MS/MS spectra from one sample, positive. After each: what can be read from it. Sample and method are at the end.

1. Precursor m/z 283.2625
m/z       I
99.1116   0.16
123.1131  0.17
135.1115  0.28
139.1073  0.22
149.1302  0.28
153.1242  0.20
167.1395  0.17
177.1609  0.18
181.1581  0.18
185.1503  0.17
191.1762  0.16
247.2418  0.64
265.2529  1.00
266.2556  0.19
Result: The ion is C18H35O2+. Much of the strong signal is not assigned to this ion. Elutes at 4.8 min.

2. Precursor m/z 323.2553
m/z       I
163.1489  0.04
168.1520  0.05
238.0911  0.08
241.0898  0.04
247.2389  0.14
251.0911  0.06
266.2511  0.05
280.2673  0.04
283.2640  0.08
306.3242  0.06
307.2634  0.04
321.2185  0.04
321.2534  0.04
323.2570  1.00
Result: Tentative composition C20H35O3+. A better scan would help confirm this. Elutes at 4.8 min.

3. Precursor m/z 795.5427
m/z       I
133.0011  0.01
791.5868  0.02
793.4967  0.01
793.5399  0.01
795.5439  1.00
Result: Tentative composition C39H80NaO14+. Another ion of the same compound would help confirm this. Elutes at 4.8 min.

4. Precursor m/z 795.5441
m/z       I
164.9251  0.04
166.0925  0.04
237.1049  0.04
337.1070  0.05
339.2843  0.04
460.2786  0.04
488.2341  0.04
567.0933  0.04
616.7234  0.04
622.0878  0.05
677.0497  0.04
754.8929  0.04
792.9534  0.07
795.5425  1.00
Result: Tentative composition C39H80NaO14+. Another ion of the same compound would help confirm this. Elutes at 4.5 min.

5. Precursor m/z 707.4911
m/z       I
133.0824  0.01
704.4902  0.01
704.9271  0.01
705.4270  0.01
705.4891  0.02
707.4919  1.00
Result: Tentative composition C35H72NaO12+. Another ion of the same compound would help confirm this. Elutes at 4.8 min.

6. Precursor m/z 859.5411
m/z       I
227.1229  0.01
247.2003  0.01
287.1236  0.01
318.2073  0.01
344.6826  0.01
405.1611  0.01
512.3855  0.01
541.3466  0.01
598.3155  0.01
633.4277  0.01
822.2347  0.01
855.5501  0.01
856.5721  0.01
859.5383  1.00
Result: Tentative composition C43H80NaO15+. A better scan would help confirm this. Elutes at 4.7 min.

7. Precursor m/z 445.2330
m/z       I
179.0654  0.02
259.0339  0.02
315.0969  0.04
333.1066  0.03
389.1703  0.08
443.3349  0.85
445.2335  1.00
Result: Tentative composition C20H39NaO7P+. Elutes at 4.9 min.

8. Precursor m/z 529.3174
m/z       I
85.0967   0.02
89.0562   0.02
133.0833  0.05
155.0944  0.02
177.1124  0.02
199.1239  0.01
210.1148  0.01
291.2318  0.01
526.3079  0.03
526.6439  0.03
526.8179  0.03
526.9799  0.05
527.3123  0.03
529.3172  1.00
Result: Not annotated. Elutes at 4.7 min.

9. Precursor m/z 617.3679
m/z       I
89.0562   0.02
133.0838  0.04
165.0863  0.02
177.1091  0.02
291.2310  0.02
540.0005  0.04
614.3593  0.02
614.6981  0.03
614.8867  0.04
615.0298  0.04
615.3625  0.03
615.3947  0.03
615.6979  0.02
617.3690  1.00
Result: Tentative composition C28H57O14+. A better scan would help confirm this. Elutes at 4.7 min.

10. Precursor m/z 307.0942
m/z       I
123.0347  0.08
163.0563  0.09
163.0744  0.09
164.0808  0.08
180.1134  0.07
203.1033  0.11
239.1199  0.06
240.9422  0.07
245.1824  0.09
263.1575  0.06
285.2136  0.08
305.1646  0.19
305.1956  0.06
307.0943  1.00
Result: Tentative composition C17H16NaO4+. A better scan would help confirm this. Elutes at 4.4 min.

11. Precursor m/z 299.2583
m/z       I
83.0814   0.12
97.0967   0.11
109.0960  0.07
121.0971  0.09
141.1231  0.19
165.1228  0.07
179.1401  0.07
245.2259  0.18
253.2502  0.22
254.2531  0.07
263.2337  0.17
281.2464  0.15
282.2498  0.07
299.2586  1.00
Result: The ion is C18H35O3+. A better scan would help confirm this. Elutes at 4.9 min.

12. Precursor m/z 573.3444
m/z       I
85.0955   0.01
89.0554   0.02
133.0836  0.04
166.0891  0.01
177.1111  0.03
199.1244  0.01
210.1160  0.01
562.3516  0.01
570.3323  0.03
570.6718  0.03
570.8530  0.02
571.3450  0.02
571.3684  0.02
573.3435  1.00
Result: Unassigned. Elutes at 4.7 min.

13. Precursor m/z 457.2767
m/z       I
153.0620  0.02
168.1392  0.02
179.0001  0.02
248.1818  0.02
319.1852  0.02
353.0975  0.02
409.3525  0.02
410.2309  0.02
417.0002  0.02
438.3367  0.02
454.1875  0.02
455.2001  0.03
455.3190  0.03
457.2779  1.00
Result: Tentative composition C22H42NaO8+. Another ion of the same compound would help confirm this. Elutes at 4.5 min.

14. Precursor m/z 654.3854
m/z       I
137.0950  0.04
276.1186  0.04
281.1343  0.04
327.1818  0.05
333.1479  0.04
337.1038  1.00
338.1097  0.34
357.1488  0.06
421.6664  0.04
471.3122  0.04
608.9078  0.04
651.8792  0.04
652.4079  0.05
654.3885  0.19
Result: Formula candidates: C34H56NO11+, score 0.22. Elutes at 4.4 min.

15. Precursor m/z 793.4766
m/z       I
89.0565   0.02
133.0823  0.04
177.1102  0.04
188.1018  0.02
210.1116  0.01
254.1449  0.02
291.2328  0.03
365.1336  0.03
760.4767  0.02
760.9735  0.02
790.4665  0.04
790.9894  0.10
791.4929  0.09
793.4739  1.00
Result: Tentative composition C36H73O18+. Elutes at 4.6 min.

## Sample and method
Sample origin: Homo sapiens
MS platform: maXis
Clinical group: healthy
Material: feces
Title: DrugMetabolism
Tags: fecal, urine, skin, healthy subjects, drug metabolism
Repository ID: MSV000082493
